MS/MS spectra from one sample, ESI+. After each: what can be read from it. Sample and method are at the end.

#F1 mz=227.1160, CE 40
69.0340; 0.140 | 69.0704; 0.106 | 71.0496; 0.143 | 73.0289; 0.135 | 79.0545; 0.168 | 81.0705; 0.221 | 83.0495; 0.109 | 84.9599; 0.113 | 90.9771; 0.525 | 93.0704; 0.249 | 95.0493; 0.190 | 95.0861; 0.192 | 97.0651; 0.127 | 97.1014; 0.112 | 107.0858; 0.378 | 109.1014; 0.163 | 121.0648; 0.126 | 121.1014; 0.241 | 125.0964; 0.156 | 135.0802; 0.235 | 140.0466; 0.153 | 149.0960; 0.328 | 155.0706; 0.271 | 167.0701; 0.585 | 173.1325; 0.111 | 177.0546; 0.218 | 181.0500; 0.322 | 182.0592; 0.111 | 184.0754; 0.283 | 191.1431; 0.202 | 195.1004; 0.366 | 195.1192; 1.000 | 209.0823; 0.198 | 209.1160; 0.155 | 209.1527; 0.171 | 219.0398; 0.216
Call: Small ions: 155.0706 C8H11O3+, 125.0964 C8H13O+, 121.1014 C9H13+, 109.1014 C8H13+, 107.0858 C8H11+, 97.1014 C7H13+, 97.0651 C6H9O+, 95.0861 C7H11+, 95.0493 C6H7O+, 93.0704 C7H9+, 83.0495 C5H7O+, 81.0705 C6H9+, 79.0545 C6H7+, 71.0496 C4H7O+, 69.0704 C5H9+, 69.0340 C4H5O+. The spectrum may be mixed. Retention 335 s.

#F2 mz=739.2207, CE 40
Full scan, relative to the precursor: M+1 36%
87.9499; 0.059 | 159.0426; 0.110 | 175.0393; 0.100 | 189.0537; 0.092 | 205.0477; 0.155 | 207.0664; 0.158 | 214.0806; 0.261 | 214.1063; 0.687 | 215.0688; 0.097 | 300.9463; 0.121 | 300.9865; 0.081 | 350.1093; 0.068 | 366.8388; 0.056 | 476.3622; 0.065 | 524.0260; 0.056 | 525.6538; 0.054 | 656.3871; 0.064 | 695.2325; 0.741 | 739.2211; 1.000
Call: Mass differences fit CO2 to 695.2325. Retention 336 s.

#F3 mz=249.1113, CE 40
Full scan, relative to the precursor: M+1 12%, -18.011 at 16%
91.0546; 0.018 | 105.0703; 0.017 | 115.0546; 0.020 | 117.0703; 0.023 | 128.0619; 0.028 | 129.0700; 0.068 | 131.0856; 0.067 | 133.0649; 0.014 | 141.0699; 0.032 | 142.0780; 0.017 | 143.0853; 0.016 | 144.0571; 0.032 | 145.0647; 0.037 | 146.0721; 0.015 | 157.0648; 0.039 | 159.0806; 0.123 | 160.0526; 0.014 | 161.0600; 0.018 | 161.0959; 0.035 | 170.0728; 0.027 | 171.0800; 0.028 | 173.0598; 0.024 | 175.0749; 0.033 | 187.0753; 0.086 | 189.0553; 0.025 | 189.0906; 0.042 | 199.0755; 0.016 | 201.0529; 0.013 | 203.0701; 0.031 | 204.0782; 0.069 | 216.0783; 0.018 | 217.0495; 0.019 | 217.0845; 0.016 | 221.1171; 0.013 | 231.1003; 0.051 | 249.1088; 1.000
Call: Mass differences fit H2O to 231.1003, C2H6O to 203.0701, C2H4O2 to 189.0906, C5H8O4 to 117.0703. Ranked ion formulas (unconfirmed): C14H17O4+ 0.86. If C14H17O4+: fragment formulas: 221.1171 C13H17O3+, 203.0701 C12H11O3+, 199.0755 C13H11O2+, 189.0906 C12H13O2+, 189.0553 C11H9O3+, 187.0753 C12H11O2+, 173.0598 C11H9O2+, 171.0800 C12H11O+, 161.0959 C11H13O+, 161.0600 C10H9O2+, 159.0806 C11H11O+, 157.0648 C11H9O+, 145.0647 C10H9O+, 143.0853 C11H11+, 141.0699 C11H9+, 133.0649 C9H9O+, 131.0856 C10H11+, 129.0700 C10H9+, 117.0703 C9H9+, 115.0546 C9H7+, 105.0703 C8H9+, 91.0546 C7H7+. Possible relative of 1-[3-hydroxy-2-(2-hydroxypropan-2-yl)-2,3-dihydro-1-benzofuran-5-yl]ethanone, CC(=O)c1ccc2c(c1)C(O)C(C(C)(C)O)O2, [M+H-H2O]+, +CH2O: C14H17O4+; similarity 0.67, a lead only. Retention 337 s.

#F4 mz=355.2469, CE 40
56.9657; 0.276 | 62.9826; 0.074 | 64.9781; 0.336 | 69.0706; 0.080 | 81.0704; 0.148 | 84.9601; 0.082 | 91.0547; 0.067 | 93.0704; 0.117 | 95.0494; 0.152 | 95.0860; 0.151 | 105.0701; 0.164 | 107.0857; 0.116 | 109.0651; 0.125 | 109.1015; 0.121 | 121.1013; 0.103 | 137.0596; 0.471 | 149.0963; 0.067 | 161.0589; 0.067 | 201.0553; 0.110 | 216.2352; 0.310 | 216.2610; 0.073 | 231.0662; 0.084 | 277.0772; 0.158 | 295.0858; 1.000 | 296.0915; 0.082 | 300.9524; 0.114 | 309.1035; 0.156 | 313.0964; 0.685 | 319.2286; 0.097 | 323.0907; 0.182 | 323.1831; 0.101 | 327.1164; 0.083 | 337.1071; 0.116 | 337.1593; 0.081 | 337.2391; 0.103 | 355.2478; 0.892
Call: Tentative composition C20H35O5+. Another ion of the same compound would help confirm this. The spectrum may be mixed. Retention 349 s.

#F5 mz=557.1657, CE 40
61.9188; 0.117 | 61.9230; 0.092 | 64.9780; 0.060 | 89.0388; 0.042 C7H5+ | 109.0286; 0.051 C6H5O2+ | 117.0337; 0.160 C8H5O+ | 145.0285; 0.470 C9H5O2+ | 149.0598; 0.066 C9H9O2+ | 169.0500; 0.138 C8H9O4+ | 177.0548; 1.000 C10H9O3+ | 185.0421; 0.122 | 203.0540; 0.048 | 215.9785; 0.070 | 216.0050; 0.080 | 239.1251; 0.046 | 337.1988; 0.045 | 345.1009; 0.055 | 377.2303; 0.227 | 395.2415; 0.299 | 413.2521; 0.046 | 437.2526; 0.059 | 477.2824; 0.060 | 495.2930; 0.271 | 497.2705; 0.053 | 499.2528; 0.053 | 539.2839; 0.160
Call: Tentative composition C28H29O12+. Estimated probability 0.85. The spectrum may be mixed. Retention 350 s.

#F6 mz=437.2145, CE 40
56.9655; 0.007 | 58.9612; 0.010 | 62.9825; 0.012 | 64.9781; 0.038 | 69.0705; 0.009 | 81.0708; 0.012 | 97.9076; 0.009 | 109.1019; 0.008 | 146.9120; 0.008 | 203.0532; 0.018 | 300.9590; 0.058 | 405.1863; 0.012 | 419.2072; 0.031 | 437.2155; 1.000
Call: C21H34NaO8+; most likely C21H34O8 as [M+Na]+. No structure assigned. The spectrum may be mixed. Retention 351 s.

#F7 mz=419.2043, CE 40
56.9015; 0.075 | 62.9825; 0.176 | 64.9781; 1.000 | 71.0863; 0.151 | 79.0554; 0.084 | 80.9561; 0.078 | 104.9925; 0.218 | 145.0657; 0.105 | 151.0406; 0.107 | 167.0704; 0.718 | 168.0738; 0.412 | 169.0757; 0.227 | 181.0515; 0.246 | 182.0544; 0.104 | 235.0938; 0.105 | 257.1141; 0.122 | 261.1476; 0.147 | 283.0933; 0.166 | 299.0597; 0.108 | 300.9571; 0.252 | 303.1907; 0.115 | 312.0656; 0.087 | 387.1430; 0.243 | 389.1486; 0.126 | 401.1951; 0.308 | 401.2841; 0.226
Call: The ion is C21H32NaO7+. Another ion of the same compound would help confirm this. The spectrum may be mixed. Retention 353 s.

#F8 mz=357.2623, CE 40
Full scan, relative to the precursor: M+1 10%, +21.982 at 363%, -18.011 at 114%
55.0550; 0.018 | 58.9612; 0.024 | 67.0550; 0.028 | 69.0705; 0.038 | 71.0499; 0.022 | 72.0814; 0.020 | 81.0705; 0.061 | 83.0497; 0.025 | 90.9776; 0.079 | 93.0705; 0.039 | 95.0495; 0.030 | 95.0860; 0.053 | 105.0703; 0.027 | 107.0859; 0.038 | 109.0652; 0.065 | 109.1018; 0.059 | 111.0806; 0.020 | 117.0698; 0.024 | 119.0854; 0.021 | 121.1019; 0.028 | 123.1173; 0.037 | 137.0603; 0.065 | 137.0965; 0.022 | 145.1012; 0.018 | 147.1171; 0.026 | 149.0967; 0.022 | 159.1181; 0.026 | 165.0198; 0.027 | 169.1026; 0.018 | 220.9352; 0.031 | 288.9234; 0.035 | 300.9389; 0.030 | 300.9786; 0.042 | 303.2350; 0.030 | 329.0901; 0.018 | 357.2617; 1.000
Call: Small ions: 149.0967 C10H13O+, 147.1171 C11H15+, 145.1012 C11H13+, 137.0965 C9H13O+, 123.1173 C9H15+, 121.1019 C9H13+, 119.0854 C9H11+, 117.0698 C9H9+, 111.0806 C7H11O+, 109.1018 C8H13+, 109.0652 C7H9O+, 107.0859 C8H11+, 105.0703 C8H9+, 95.0860 C7H11+, 95.0495 C6H7O+, 93.0705 C7H9+, 83.0497 C5H7O+, 81.0705 C6H9+, 72.0814 C4H10N+, 71.0499 C4H7O+, 69.0705 C5H9+, 67.0550 C5H7+, 55.0550 C4H7+. Retention 359 s.

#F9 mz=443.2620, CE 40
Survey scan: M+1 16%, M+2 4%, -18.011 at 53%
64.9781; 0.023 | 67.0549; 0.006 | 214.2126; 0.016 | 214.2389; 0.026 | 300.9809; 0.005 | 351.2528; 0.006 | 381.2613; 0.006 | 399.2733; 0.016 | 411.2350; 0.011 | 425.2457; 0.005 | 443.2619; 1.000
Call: Mass differences fit CO2 to 399.2733. Small ions: 67.0549 C5H7+. Retention 359 s.

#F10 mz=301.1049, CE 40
62.9826; 0.044 | 64.9781; 0.054 | 69.0704; 0.040 C5H9+ | 81.0704; 0.077 C6H9+ | 91.0548; 0.042 C7H7+ | 93.0706; 0.066 C7H9+ | 95.0495; 0.088 C6H7O+ | 95.0860; 0.070 C7H11+ | 105.0703; 0.046 C8H9+ | 107.0859; 0.059 C8H11+ | 109.0649; 0.050 C7H9O+ | 119.0853; 0.049 C9H11+ | 121.0648; 0.082 C8H9O+ | 121.1012; 0.065 C9H13+ | 133.1016; 0.076 C10H13+ | 137.0598; 0.047 C8H9O2+ | 145.1015; 0.047 C11H13+ | 147.1170; 0.048 C11H15+ | 149.0603; 0.144 C9H9O2+ | 151.0761; 0.062 C9H11O2+ | 153.0699; 0.145 C12H9+ | 159.1169; 0.044 C12H15+ | 161.0968; 0.062 C11H13O+ | 175.1124; 0.050 C12H15O+ | 181.0650; 0.226 C13H9O+ | 198.0688; 0.056 C13H10O2+• | 209.0603; 0.050 C14H9O2+ (CH9NaO3 lost) | 213.0910; 0.138 C14H13O2+ (CH5NaO3 lost) | 215.1443; 0.041 | 241.0859; 0.167 C15H13O3+ (H5NaO2 lost) | 258.0530; 0.052 | 269.0790; 0.044 C14H14NaO4+ (CH4O lost) | 273.1121; 0.108 | 283.2061; 0.063 | 286.0482; 0.054 | 301.1048; 1.000 precursor
Call: Tentative composition C15H18NaO5+. A better scan would help confirm this. Estimated probability 0.81. The spectrum may be mixed. Retention 361 s.

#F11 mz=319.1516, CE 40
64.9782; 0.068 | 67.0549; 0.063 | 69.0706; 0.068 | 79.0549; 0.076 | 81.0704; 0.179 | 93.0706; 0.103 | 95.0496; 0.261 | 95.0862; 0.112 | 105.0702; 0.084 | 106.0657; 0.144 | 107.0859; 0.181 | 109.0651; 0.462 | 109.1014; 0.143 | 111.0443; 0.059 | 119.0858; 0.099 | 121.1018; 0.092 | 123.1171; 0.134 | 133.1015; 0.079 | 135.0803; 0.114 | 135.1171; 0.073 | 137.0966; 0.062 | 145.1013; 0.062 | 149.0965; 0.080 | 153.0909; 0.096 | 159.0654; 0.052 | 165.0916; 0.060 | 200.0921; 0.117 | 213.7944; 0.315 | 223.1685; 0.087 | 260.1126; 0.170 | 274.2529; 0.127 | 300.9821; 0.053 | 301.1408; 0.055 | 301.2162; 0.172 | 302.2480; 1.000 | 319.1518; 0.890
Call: Small ions: 149.0965 C10H13O+, 145.1013 C11H13+, 137.0966 C9H13O+, 135.1171 C10H15+, 133.1015 C10H13+, 123.1171 C9H15+, 121.1018 C9H13+, 119.0858 C9H11+, 111.0443 C6H7O2+, 109.1014 C8H13+, 109.0651 C7H9O+, 107.0859 C8H11+, 106.0657 C7H8N+, 105.0702 C8H9+, 95.0862 C7H11+, 95.0496 C6H7O+, 93.0706 C7H9+, 81.0704 C6H9+, 79.0549 C6H7+, 69.0706 C5H9+, 67.0549 C5H7+. The spectrum may be mixed. Retention 365 s.

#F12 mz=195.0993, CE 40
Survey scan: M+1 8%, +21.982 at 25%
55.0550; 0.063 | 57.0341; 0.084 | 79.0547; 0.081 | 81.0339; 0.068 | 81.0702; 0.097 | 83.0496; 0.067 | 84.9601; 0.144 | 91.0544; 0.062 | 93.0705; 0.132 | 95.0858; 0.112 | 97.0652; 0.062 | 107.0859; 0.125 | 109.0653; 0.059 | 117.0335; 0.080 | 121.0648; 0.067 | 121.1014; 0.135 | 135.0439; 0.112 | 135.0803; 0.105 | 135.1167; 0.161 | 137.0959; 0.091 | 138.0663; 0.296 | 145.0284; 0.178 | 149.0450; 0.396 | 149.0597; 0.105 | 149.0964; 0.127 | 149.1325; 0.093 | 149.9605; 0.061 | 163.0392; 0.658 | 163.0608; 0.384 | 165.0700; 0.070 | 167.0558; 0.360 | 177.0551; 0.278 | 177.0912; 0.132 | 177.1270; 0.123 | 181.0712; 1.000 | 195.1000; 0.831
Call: Tentative composition C9H16NaO3+. This spectrum alone may not be enough to confirm it. Some main peaks are unassigned, so the spectrum may be mixed. Retention 366 s.

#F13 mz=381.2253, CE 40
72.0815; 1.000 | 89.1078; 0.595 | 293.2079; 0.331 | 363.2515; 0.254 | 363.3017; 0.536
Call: Tentative composition C19H34NaO6+. This spectrum alone may not be enough to confirm it. The spectrum may be mixed. Retention 369 s.

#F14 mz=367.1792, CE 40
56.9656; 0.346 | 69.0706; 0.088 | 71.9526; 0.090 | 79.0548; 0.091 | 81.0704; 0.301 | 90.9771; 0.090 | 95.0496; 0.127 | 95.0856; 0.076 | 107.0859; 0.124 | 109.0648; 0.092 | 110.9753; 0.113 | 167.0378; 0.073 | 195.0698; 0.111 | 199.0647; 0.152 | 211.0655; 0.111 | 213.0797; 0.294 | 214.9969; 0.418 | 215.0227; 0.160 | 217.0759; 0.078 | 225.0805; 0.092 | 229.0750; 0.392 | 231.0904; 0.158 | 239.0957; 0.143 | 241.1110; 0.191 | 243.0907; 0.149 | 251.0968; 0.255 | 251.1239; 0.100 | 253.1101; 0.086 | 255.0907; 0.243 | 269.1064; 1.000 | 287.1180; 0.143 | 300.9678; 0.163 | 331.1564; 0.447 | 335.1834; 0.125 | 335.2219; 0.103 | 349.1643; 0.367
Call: Small ions: 107.0859 C8H11+, 95.0856 C7H11+, 95.0496 C6H7O+, 81.0704 C6H9+, 79.0548 C6H7+, 69.0706 C5H9+. The spectrum may be mixed. Retention 373 s.

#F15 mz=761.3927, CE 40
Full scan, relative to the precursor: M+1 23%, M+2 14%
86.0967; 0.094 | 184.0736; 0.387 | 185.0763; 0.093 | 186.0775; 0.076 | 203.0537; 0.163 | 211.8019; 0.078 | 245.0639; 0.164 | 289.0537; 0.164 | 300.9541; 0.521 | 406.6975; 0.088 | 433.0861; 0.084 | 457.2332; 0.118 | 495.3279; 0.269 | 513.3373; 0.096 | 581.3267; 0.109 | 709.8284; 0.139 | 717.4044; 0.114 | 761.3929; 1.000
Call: Mass differences fit CO2 to 717.4044. Small ions: 86.0967 C5H12N+. Retention 375 s.

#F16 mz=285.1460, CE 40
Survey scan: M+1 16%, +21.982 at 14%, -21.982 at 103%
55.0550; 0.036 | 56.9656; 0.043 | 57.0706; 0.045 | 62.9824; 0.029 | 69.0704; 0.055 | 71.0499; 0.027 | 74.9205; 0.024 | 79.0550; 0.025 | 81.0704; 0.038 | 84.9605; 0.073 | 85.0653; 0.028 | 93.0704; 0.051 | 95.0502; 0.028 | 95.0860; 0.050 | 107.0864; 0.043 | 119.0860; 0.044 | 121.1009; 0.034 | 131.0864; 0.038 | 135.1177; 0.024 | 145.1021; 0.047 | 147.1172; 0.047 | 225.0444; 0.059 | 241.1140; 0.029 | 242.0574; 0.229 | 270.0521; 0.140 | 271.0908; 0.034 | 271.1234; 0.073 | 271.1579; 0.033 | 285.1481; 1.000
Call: Small ions: 147.1172 C11H15+, 145.1021 C11H13+, 135.1177 C10H15+, 131.0864 C10H11+, 121.1009 C9H13+, 119.0860 C9H11+, 107.0864 C8H11+, 95.0860 C7H11+, 93.0704 C7H9+, 85.0653 C5H9O+, 81.0704 C6H9+, 79.0550 C6H7+, 71.0499 C4H7O+, 69.0704 C5H9+, 57.0706 C4H9+, 55.0550 C4H7+. Retention 379 s.

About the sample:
Organism or sample type: Triticum aestivum
Instrument: Thermo Q Exactive HF-X Orbitrap
Sample metadata: strain: Zhengmai 7698; material: grain; extract: 80% methanol; method: positive polarity, C18; cultivar: ZM7698; chromatography: Reversed phase; Thermo Hypersil GOLD C18 (100 x 2.1mm, 1.9um)
Dataset: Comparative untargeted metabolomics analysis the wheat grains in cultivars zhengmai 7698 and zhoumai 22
